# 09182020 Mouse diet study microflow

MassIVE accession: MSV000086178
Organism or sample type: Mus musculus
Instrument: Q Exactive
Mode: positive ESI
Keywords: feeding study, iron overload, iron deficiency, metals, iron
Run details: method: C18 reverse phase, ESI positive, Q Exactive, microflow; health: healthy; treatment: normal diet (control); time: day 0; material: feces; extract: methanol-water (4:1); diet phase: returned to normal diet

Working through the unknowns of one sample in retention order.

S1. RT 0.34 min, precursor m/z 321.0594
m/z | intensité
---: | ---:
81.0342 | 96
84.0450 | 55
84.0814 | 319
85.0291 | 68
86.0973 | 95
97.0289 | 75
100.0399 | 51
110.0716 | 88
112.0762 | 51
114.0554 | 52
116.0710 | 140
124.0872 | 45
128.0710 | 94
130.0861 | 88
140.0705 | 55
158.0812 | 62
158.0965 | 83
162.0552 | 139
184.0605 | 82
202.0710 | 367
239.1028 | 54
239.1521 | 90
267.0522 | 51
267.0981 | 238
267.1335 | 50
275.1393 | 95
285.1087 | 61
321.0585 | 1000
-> Small ions: 158.0812 C7H12NO3+, 140.0705 C7H10NO2+, 130.0861 C6H12NO2+, 128.0710 C6H10NO2+, 124.0872 C6H10N3+, 116.0710 C5H10NO2+, 114.0554 C5H8NO2+, 112.0762 C6H10NO+, 110.0716 C5H8N3+, 100.0399 C4H6NO2+, 97.0289 C5H5O2+, 85.0291 C4H5O2+, 84.0814 C5H10N+, 84.0450 C4H6NO+, 81.0342 C5H5O+.

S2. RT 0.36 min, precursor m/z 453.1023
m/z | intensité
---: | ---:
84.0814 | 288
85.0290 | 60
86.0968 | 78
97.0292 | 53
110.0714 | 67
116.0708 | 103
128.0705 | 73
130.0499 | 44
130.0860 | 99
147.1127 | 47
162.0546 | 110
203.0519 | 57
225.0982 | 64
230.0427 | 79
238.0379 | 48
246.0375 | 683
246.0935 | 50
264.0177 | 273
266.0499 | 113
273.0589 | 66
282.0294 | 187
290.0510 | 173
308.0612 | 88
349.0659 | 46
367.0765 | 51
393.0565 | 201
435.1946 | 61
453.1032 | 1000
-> Small ions: 147.1127 C6H15N2O2+, 130.0499 C5H8NO3+, 128.0705 C6H10NO2+, 116.0708 C5H10NO2+, 110.0714 C5H8N3+, 97.0292 C5H5O2+, 86.0968 C5H12N+, 85.0290 C4H5O2+, 84.0814 C5H10N+.

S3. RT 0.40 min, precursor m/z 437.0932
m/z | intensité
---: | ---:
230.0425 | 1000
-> Ranked ion formulas (unconfirmed): C17H17N4O10+, score 0.21.
